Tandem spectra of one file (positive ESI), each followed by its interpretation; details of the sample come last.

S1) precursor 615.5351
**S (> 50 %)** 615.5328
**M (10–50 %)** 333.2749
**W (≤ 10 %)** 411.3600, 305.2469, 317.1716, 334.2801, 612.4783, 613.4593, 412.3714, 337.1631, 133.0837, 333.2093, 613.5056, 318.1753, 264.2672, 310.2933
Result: [M+Na]+ of C38H72O4; a weak lead is ethyl 12-[(Z)-octadec-9-enoyl]oxyoctadecanoate, CCCCCCCCC=CCCCCCCCC(=O)OC(CCCCCC)CCCCCCCCCCC(=O)OCC or something close to it. This ion alone may not settle the call. Estimated probability 0.52. Eluted at 10.3 min.
Assigned peaks: 615.5328 = C38H72NaO4+ (precursor); 411.3600 = C27H48NaO+; 333.2749 = C20H38NaO2+

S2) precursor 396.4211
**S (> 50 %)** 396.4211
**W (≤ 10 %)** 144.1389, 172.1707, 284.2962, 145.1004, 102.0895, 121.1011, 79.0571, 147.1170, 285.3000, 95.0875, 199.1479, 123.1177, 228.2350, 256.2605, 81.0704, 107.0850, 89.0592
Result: Likely formula C26H53NO ([M+H]+, ion C26H54NO+). Estimated probability 0.73. Eluted at 10.3 min.
Assigned peaks: 396.4211 = C26H54NO+ (precursor); 284.2962 = C18H38NO+; 228.2350 = C14H30NO+; 172.1707 = C10H22NO+; 144.1389 = C8H18NO+; 123.1177 = C9H15+; 121.1011 = C9H13+; 107.0850 = C8H11+; 95.0875 = C7H11+; 81.0704 = C6H9+
Possible structures for C26H53NO [M+H]+ (probability): N-octadecyloctanamide, CCCCCCCCCCCCCCCCCCNC(=O)CCCCCCC (0.09); N-octyloctadecanamide, CCCCCCCCCCCCCCCCCC(=O)NCCCCCCCC (0.05); N-hexadecyldecanamide, CCCCCCCCCCCCCCCCNC(=O)CCCCCCCCC (0.03); not listed (0.83)

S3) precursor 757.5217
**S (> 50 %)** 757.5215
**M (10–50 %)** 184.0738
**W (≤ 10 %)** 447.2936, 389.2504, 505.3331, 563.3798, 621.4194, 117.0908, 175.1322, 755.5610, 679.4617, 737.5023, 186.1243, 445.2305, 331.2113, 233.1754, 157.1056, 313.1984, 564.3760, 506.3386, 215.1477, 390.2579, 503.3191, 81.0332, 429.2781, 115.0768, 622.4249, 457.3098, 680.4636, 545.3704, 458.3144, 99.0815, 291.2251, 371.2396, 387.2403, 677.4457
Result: Best ion formula, uncertain: C42H75N2NaO6P+. This ion alone may not settle the call. Estimated probability 0.87. Eluted at 9.4 min.
Assigned peaks: 757.5215 = C42H75N2NaO6P+ (precursor); 503.3191 = C23H49N2NaO6P+; 447.2936 = C20H45N2NaO5P+; 186.1243 = C11H17NNa+; 175.1322 = C9H19O3+; 117.0908 = C6H13O2+; 115.0768 = C6H11O2+; 99.0815 = C6H11O+

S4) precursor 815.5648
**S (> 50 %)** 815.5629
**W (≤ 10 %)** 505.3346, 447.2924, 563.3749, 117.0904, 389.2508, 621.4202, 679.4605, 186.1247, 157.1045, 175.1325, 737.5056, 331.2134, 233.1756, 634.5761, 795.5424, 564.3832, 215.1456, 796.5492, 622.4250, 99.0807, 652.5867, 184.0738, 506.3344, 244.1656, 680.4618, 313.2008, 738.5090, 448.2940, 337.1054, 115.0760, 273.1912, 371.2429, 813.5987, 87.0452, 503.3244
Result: Best ion formula, uncertain: C46H81NaO8P+. This ion alone may not settle the call. Estimated probability 0.67. Eluted at 9.9 min.
Assigned peaks: 815.5629 = C46H81NaO8P+ (precursor); 737.5056 = C40H75NaO8P+ loss of C6H6; 233.1756 = C12H25O4+; 215.1456 = C15H19O+; 175.1325 = C9H19O3+; 117.0904 = C6H13O2+; 115.0760 = C6H11O2+; 99.0807 = C6H11O+; 87.0452 = C4H7O2+

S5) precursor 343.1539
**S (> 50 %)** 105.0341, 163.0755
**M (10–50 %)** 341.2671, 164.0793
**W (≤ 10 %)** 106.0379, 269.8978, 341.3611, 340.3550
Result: Tentatively Di(propylene glycol) dibenzoate, CC(COCC(C)OC(=O)c1ccccc1)OC(=O)c1ccccc1 (C20H22O5, [M+H]+). Estimated probability 0.60. Eluted at 9.6 min.
Assigned peaks: 163.0755 = C10H11O2+; 105.0341 = C7H5O+
Possible structures for C20H22O5 [M+H]+ (probability): Di(propylene glycol) dibenzoate, CC(COCC(C)OC(=O)c1ccccc1)OC(=O)c1ccccc1 (0.60); 2-(2-benzoyloxypropoxy)propyl benzoate, CC(COC(=O)c1ccccc1)OCC(C)OC(=O)c1ccccc1 (0.11); 3-(3-benzoyloxypropoxy)propyl benzoate, O=C(OCCCOCCCOC(=O)c1ccccc1)c1ccccc1 (0.10); 2-(1-benzoyloxypropan-2-yloxy)propyl benzoate, CC(COC(=O)c1ccccc1)OC(C)COC(=O)c1ccccc1 (0.09); not listed (0.10)

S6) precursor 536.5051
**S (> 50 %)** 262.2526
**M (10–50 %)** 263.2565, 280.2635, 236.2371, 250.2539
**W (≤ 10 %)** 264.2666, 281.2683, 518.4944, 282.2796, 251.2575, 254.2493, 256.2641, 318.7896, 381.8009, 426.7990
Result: A weak lead: Cer 34:2;O2, C34H65NO3, [M+H]+. Estimated probability 0.54. Eluted at 10.4 min.
Assigned peaks: 280.2635 = C18H34NO+; 264.2666 = C18H34N+; 262.2526 = C18H32N+; 250.2539 = C17H32N+; 236.2371 = C16H30N+

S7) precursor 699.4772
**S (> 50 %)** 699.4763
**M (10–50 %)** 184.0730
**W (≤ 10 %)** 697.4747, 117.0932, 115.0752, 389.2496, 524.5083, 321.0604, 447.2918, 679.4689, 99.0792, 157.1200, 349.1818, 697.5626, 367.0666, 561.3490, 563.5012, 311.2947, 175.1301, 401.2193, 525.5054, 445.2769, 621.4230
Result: A weak lead: PC 30:4, C38H68NO8P, [M+H]+. The selected precursor is its M+1 isotope peak. Estimated probability 0.56. Eluted at 9.1 min.

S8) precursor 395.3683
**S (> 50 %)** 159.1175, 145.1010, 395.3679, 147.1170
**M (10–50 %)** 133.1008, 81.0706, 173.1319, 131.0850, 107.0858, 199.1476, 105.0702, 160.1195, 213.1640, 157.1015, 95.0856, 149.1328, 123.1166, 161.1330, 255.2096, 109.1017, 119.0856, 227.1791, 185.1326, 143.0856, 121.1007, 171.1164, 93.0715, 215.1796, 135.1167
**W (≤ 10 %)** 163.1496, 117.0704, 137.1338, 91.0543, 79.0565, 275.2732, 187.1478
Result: Best ion formula, uncertain: C29H47+. Estimated probability 0.88. Eluted at 9.2 min.
Assigned peaks: 395.3679 = C29H47+ (precursor); 275.2732 = C20H35+; 255.2096 = C19H27+; 227.1791 = C17H23+; 215.1796 = C16H23+; 213.1640 = C16H21+; 199.1476 = C15H19+; 187.1478 = C14H19+; 185.1326 = C14H17+; 173.1319 = C13H17+; 171.1164 = C13H15+; 163.1496 = C12H19+; 161.1330 = C12H17+; 159.1175 = C12H15+; 157.1015 = C12H13+; 149.1328 = C11H17+; 147.1170 = C11H15+; 145.1010 = C11H13+; 143.0856 = C11H11+; 137.1338 = C10H17+; 135.1167 = C10H15+; 133.1008 = C10H13+; 131.0850 = C10H11+; 123.1166 = C9H15+; 121.1007 = C9H13+; 119.0856 = C9H11+; 117.0704 = C9H9+; 109.1017 = C8H13+; 107.0858 = C8H11+; 105.0702 = C8H9+; 95.0856 = C7H11+; 93.0715 = C7H9+; 91.0543 = C7H7+; 81.0706 = C6H9+
Possible structures (probability): Ikshusterol, CCC(CCC(C)C1CCC2C3C(O)C=C4CC(O)CCC4(C)C3CCC12C)C(C)C as [M+H-2H2O]+ (0.19); Stigmast-4-ene-3,6-diol, CCC(CCC(C)C1CCC2C3CC(O)C4=CC(O)CCC4(C)C3CCC12C)C(C)C as [M+H-2H2O]+ (0.04); CCC(CCC(C)C1CCC2C3C=CC4=CC=CCC4(C)C3CCC12C)C(C)C as [M+H]+ (0.04); not listed (0.73)

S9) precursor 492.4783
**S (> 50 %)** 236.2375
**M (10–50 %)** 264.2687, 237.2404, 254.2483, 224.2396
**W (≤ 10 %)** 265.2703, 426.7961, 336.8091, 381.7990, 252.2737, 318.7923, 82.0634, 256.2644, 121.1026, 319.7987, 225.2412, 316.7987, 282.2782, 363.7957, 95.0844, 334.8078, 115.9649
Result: A weak lead: Cer 32:1;O2, C32H63NO3, [M+H-H2O]+. This ion alone may not settle the call. Estimated probability 0.56. Eluted at 10.3 min.
Assigned peaks: 264.2687 = C18H34N+; 254.2483 = C16H32NO+; 236.2375 = C16H30N+; 224.2396 = C15H30N+

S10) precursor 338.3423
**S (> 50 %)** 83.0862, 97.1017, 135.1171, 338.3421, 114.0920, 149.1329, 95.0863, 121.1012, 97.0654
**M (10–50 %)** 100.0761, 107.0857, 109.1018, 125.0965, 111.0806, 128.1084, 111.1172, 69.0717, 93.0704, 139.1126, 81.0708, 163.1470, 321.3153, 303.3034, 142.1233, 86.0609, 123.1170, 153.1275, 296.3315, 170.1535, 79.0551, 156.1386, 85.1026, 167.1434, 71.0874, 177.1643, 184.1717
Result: Likely formula C22H43NO ([M+H]+, ion C22H44NO+). Estimated probability 0.97. Eluted at 9.2 min.
Assigned peaks: 338.3421 = C22H44NO+ (precursor); 321.3153 = C22H41O+ loss of NH3; 303.3034 = C22H39+ loss of H2O + NH3; 296.3315 = C20H42N+ loss of C2H2O; 184.1717 = C11H22NO+; 177.1643 = C13H21+; 170.1535 = C10H20NO+; 167.1434 = C11H19O+; 163.1470 = C12H19+; 156.1386 = C9H18NO+; 153.1275 = C10H17O+; 149.1329 = C11H17+; 142.1233 = C8H16NO+; 139.1126 = C9H15O+; 135.1171 = C10H15+; 128.1084 = C7H14NO+; 125.0965 = C8H13O+; 123.1170 = C9H15+; 121.1012 = C9H13+; 114.0920 = C6H12NO+; 111.1172 = C8H15+; 111.0806 = C7H11O+; 109.1018 = C8H13+; 107.0857 = C8H11+; 100.0761 = C5H10NO+; 97.1017 = C7H13+; 97.0654 = C6H9O+; 95.0863 = C7H11+; 93.0704 = C7H9+; 86.0609 = C4H8NO+; 85.1026 = C6H13+; 83.0862 = C6H11+; 81.0708 = C6H9+; 79.0551 = C6H7+; 71.0874 = C5H11+; 69.0717 = C5H9+

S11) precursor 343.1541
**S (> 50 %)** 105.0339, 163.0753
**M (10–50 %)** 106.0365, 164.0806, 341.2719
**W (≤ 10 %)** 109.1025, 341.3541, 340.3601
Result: Tentatively Di(propylene glycol) dibenzoate, CC(COCC(C)OC(=O)c1ccccc1)OC(=O)c1ccccc1 (C20H22O5, [M+H]+). Estimated probability 0.60. Eluted at 9.9 min.
Assigned peaks: 163.0753 = C10H11O2+; 109.1025 = C8H13+; 105.0339 = C7H5O+
Possible structures for C20H22O5 [M+H]+ (probability): Di(propylene glycol) dibenzoate, CC(COCC(C)OC(=O)c1ccccc1)OC(=O)c1ccccc1 (0.60); 2-(2-benzoyloxypropoxy)propyl benzoate, CC(COC(=O)c1ccccc1)OCC(C)OC(=O)c1ccccc1 (0.11); 3-(3-benzoyloxypropoxy)propyl benzoate, O=C(OCCCOCCCOC(=O)c1ccccc1)c1ccccc1 (0.10); 2-(1-benzoyloxypropan-2-yloxy)propyl benzoate, CC(COC(=O)c1ccccc1)OC(C)COC(=O)c1ccccc1 (0.09); not listed (0.10)

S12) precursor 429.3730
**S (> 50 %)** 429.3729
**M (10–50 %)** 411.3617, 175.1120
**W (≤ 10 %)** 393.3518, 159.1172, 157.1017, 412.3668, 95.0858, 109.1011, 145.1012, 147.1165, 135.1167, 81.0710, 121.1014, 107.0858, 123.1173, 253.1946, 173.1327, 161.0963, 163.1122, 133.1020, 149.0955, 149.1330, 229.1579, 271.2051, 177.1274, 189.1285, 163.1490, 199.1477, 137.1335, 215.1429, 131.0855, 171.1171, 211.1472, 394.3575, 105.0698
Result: [M+H]+ of C29H48O2; a weak lead is CCC(CCC(C)C1CCC2C3C(=O)C=C4CC(O)CCC4(C)C3CCC12C)C(C)C or something close to it. Estimated probability 0.51. Eluted at 9.4 min.
Assigned peaks: 429.3729 = C29H49O2+ (precursor); 411.3617 = C29H47O+ loss of H2O; 393.3518 = C29H45+ loss of 2 H2O; 271.2051 = C19H27O+; 229.1579 = C16H21O+; 215.1429 = C15H19O+; 211.1472 = C16H19+; 199.1477 = C15H19+; 189.1285 = C13H17O+; 177.1274 = C12H17O+; 175.1120 = C12H15O+; 173.1327 = C13H17+; 171.1171 = C13H15+; 163.1490 = C12H19+; 163.1122 = C11H15O+; 161.0963 = C11H13O+; 159.1172 = C12H15+; 157.1017 = C12H13+; 149.1330 = C11H17+; 149.0955 = C10H13O+; 147.1165 = C11H15+; 145.1012 = C11H13+; 137.1335 = C10H17+; 135.1167 = C10H15+; 133.1020 = C10H13+; 131.0855 = C10H11+; 123.1173 = C9H15+; 121.1014 = C9H13+; 109.1011 = C8H13+; 107.0858 = C8H11+; 105.0698 = C8H9+; 95.0858 = C7H11+; 81.0710 = C6H9+
Possible structures for C29H48O2 [M+H]+ (probability): CCC(CCC(C)C1CCC2C3C(=O)C=C4CC(O)CCC4(C)C3CCC12C)C(C)C (0.24); 6alpha-hydroxystigmast-4-en-3-one, CCC(CCC(C)C1CCC2C3CC(O)C4=CC(=O)CCC4(C)C3CCC12C)C(C)C (0.10); CCC(CCC(C)C1CCC2C3C(C=O)=C4CC(O)CCC4(C)C3CCC12C)C(C)C (0.05); not listed (0.61)

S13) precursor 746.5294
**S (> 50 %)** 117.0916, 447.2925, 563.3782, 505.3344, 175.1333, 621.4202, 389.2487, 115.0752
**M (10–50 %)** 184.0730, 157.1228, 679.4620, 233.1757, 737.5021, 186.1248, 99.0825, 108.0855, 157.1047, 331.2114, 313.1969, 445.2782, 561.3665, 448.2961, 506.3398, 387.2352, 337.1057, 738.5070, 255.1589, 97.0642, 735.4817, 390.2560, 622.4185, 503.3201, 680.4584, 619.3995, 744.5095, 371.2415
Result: Fragments with one fitting formula: 99.0825 C6H11O+. Tentative formulas, best first: C40H77NO9P+, score 0.20. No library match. Eluted at 9.5 min.

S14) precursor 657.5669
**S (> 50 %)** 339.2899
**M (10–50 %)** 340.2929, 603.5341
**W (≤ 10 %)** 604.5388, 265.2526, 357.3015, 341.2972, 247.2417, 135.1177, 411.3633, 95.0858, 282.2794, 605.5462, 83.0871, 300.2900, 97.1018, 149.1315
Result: Best ion formula, uncertain: C39H77O7+. Eluted at 9.7 min.
Assigned peaks: 603.5341 = C39H71O4+ loss of 3 H2O; 339.2899 = C21H39O3+; 265.2526 = C18H33O+

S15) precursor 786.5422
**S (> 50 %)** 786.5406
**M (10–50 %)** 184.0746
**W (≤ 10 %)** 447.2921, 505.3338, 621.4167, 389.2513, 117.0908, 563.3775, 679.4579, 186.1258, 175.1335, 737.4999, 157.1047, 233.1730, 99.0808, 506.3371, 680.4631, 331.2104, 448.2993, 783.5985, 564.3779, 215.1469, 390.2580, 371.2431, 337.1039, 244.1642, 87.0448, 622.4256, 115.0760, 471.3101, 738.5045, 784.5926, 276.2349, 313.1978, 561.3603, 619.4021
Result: Best ion formula, uncertain: C44H78NNaO7P+. This ion alone may not settle the call. Estimated probability 0.77. Eluted at 9.6 min.
Assigned peaks: 786.5406 = C44H78NNaO7P+ (precursor); 276.2349 = C18H30NO+; 233.1730 = C12H25O4+; 186.1258 = C11H17NNa+; 175.1335 = C9H19O3+; 117.0908 = C6H13O2+; 115.0760 = C6H11O2+; 99.0808 = C6H11O+; 87.0448 = C4H7O2+

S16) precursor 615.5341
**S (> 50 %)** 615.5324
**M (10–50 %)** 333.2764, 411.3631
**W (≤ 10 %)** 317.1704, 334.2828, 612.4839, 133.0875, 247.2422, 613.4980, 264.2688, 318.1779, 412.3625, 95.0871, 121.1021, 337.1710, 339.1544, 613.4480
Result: [M+Na]+ of C38H72O4; a weak lead is ethyl 12-[(Z)-octadec-9-enoyl]oxyoctadecanoate, CCCCCCCCC=CCCCCCCCC(=O)OC(CCCCCC)CCCCCCCCCCC(=O)OCC or something close to it. This ion alone may not settle the call. Estimated probability 0.52. Eluted at 10.4 min.
Assigned peaks: 615.5324 = C38H72NaO4+ (precursor); 411.3631 = C27H48NaO+; 121.1021 = C9H13+; 95.0871 = C7H11+

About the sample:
Species: Homo sapiens
Instrument: maXis
Preparation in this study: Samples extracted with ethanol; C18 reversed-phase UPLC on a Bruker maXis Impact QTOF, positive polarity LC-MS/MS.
Material: feces
Clinical group: healthy late preterm infant
Method: C18 RP-UPLC maXis Impact positive mode
